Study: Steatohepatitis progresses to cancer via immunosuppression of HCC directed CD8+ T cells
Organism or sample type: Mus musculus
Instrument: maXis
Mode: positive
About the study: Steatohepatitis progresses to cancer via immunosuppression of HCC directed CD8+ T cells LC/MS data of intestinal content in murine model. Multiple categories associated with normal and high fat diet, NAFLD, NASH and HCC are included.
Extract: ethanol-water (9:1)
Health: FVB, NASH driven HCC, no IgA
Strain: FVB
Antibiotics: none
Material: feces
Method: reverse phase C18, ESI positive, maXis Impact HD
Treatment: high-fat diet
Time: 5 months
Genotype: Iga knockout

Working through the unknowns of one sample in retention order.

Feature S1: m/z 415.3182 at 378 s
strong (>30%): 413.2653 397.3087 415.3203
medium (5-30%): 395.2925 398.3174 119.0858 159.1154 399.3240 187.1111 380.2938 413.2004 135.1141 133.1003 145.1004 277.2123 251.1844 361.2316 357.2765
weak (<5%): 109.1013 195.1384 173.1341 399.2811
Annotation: Ion formula probably C27H43O3+.

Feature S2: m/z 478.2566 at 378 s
strong (>30%): 285.1842 [C19H25O2+] 478.2564 [precursor] 131.0848 [C10H11+] 166.0862 [C9H12NO2+] 120.0802 [C8H10N+] 475.2985 286.1832
medium (5-30%): 121.0861 [C5H13O3+] 121.1003 [C9H13+] 149.0961 [C10H13O+] 239.1749 432.2602 327.2752 218.1257 267.1727 [C19H23O+] 227.1087 395.2810 445.3257 123.0452 [C7H7O2+] 425.2672 123.1164 [C9H15+] 233.1561
Annotation: Ion formula probably C29H36NO5+. This scan alone may not settle the call. Confidence 0.75.

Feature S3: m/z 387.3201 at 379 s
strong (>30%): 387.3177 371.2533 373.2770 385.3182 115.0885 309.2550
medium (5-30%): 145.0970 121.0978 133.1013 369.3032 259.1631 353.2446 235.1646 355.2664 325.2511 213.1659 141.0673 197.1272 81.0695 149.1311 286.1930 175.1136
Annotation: Ion formula probably C21H43N2O4+. This scan alone may not settle the call.

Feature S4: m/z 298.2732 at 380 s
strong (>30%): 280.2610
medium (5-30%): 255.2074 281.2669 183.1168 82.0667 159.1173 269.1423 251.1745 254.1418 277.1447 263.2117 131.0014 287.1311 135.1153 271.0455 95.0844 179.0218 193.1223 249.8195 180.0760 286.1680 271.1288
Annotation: Composition C18H36NO2+; not identified further. Some main peaks are unassigned, so the spectrum may be mixed.

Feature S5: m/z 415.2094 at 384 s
strong (>30%): 119.0846 [C9H11+]
medium (5-30%): 415.2108 [precursor] 135.0789 [C9H11O+] 397.3129 413.2618 120.0883 95.0860 [C7H11+] 397.2869 401.2689 133.0670 159.1157 [C12H15+] 283.1923 [C16H27O4+] 263.1949 119.0582 161.1333 [C12H17+] 148.1217 412.3080 289.2085
weak (<5%): 122.1077 239.0669 [C15H11O3+] 255.2363 91.0351
Annotation: Ion C24H31O6+, likely [M+H]+ of C24H30O6; structure open. Confidence 0.83.

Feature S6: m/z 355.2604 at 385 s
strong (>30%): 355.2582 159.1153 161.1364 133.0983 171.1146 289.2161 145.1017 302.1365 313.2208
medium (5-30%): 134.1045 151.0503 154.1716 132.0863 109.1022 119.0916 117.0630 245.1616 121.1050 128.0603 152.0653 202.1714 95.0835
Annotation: Ion formula probably C24H35O2+. Some main peaks are unassigned, so the spectrum may be mixed.

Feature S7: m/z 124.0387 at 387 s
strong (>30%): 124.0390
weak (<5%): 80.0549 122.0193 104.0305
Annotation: Ion formula probably C6H6NO2+.

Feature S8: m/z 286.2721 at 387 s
strong (>30%): 268.2616 [C17H34NO+]
medium (5-30%): 269.2655 286.2715 [precursor] 249.1785
weak (<5%): 251.2301
Annotation: Ion C17H36NO2+, likely [M+H]+ of C17H35NO2; structure open. This scan alone may not settle the call. Confidence 0.79.

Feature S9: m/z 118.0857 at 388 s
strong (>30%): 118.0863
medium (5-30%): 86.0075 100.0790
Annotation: Ion formula probably C5H12NO2+. This scan alone may not settle the call.

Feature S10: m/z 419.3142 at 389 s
strong (>30%): 401.3052 [C26H41O3+] 383.2944 [C26H39O2+] 384.2942 161.1318 [C12H17+] 159.1166 [C12H15+] 355.2585 [C24H35O2+]
medium (5-30%): 337.2541 [C24H33O+] 417.3132 175.1467 [C13H19+] 173.1365 149.1322 [C11H17+] 185.1303 [C14H17+] 119.0856 [C9H11+] 147.1143 [C11H15+] 177.1267 [C12H17O+] 199.1487 [C15H19+] 157.1011 [C12H13+] 235.1669 [C15H23O2+] 371.2941 [C25H39O2+] 95.0878 135.1157 [C10H15+] 223.1459 [C17H19+]
Annotation: Ion C26H43O4+, likely [M+H]+ of C26H42O4; structure open. Likely class: Steroids and steroid derivatives. Confidence 0.87.

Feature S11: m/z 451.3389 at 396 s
strong (>30%): 415.3186 [C27H43O3+] 416.3243
medium (5-30%): 449.2597 122.0288 449.2889 173.1317 [C13H17+] 417.3018 [C26H41O4+] 147.1158 [C11H15+] 303.2322 [C20H31O2+] 333.2461 80.0608 133.0999 [C10H13+] 449.2155 209.1513 [C13H21O2+] 121.0995 [C9H13+] 257.2203 358.3139 175.1499 177.1617 [C13H21+] 95.0857 [C7H11+] 287.1944 132.0904
Annotation: Ion formula probably C27H47O5+. Confidence 0.84.

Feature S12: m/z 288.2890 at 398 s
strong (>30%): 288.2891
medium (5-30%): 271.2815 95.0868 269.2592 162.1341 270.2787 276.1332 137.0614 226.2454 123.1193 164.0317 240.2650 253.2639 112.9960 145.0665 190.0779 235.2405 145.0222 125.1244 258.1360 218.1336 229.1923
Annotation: Composition C17H38NO2+; not identified further. This scan alone may not settle the call. Some main peaks are unassigned, so the spectrum may be mixed.

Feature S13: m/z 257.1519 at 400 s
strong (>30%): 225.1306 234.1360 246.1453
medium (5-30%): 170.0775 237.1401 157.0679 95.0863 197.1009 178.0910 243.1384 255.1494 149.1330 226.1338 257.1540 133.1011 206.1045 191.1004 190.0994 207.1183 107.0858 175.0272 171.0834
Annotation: Small ions: 149.1330 C11H17+, 107.0858 C8H11+, 95.0863 C7H11+. No formula scored well. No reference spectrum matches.

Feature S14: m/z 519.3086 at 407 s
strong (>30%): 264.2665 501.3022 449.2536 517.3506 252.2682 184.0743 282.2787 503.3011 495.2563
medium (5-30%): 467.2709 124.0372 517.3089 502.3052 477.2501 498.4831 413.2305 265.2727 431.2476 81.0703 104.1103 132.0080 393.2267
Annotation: Precursor loses H2O to 501.3022. Small ions: 81.0703 C6H9+. No formula scored well. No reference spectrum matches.

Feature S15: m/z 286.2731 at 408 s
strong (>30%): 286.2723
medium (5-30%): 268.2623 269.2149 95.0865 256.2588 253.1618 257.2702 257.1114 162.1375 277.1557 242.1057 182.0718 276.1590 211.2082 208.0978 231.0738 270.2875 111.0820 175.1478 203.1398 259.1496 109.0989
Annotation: Ion formula probably C17H36NO2+.

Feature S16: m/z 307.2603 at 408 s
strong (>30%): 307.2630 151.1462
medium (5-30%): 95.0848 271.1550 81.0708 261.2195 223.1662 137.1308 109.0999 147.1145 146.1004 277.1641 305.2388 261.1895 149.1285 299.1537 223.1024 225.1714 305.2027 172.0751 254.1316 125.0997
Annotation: Ion formula probably C20H35O2+.

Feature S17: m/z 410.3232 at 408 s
strong (>30%): 357.2756 [C24H37O2+]
medium (5-30%): 410.3203 [precursor] 329.2353 161.1314 [C12H17+] 238.2507 [C16H32N+] 147.1159 [C11H15+] 373.2680 358.2835 127.1096 [C8H15O+] 256.2652 [C16H34NO+] 175.1421 339.2697 [C24H35O+] 347.2524 [C22H35O3+] 223.1744 402.7561 408.3242 375.2857 [C24H39O3+] 257.1781 182.1022 221.1463 334.1387 155.0847 [C12H11+]
Annotation: [M+NH4]+ of C24H40O4; a weak lead is ChenoDeoxyCholic acid, CC(CCC(=O)O)C1CCC2C3C(O)CC4CC(O)CCC4(C)C3CCC12C or something close to it. Likely class: Steroids and steroid derivatives. Confidence 0.55.
Structure candidates for C24H40O4 [M+NH4]+, most likely first: 0.07 Hyodeoxycholic acid, CC(CCC(=O)O)C1CCC2C3CC(O)C4CC(O)CCC4(C)C3CCC12C; 0.04 ChenoDeoxyCholic acid, CC(CCC(=O)O)C1CCC2C3C(O)CC4CC(O)CCC4(C)C3CCC12C; 0.89 something else

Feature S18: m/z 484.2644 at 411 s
strong (>30%): 299.2559 [C18H35O3+] 466.2658 484.2646 [precursor] 379.2206 [C18H36O6P+] 279.2302 [C18H31O2+]
medium (5-30%): 184.0732 88.0396 [C3H6NO2+] 149.0965 [C10H13O+] 312.2535 [C18H34NO3+] 482.3522 119.0880 260.0504 437.2691 300.2553 253.0434 [C8H14O7P+] 481.2319 185.1349 188.0663 [C4H15NO5P+] 95.0839 [C7H11+] 277.1226 435.7548 463.2879
Annotation: A weak lead: LPS 15:0, C21H42NO9P, [M+H]+. This scan alone may not settle the call. Confidence 0.61.

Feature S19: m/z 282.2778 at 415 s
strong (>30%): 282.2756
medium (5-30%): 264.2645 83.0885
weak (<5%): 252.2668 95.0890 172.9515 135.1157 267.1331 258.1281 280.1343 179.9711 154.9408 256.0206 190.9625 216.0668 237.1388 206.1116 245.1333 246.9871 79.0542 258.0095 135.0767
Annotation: Ion formula probably C18H36NO+.

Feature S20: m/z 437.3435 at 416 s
strong (>30%): 299.2560 [C18H35O3+]
medium (5-30%): 437.3465 [precursor] 422.2649 300.2598 268.2648 [C17H34NO+]
weak (<5%): 216.0603
Annotation: Probably FA 18:2 amide of arginine, C24H44N4O3, as [M+H]+. This scan alone may not settle the call. Confidence 0.81.

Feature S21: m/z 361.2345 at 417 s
strong (>30%): 137.0589 [C8H9O2+]
medium (5-30%): 361.2341 [precursor] 138.0596
Annotation: Ion C22H33O4+, likely [M+H]+ of C22H32O4; structure open. Confidence 0.80.

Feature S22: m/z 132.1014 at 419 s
strong (>30%): 132.1010 [precursor] 86.0975 [C5H12N+]
medium (5-30%): 113.9643
Annotation: [M+H]+ of C6H13NO2; a weak lead is Leucine, CC(C)CC(N)C(=O)O or something close to it. Likely class: Carboxylic acids and derivatives. Confidence 0.61.
Structure candidates for C6H13NO2 [M+H]+, most likely first: 0.61 Leucine, CC(C)CC(N)C(=O)O; 0.07 Isoleucine, CCC(C)C(N)C(=O)O; 0.32 something else
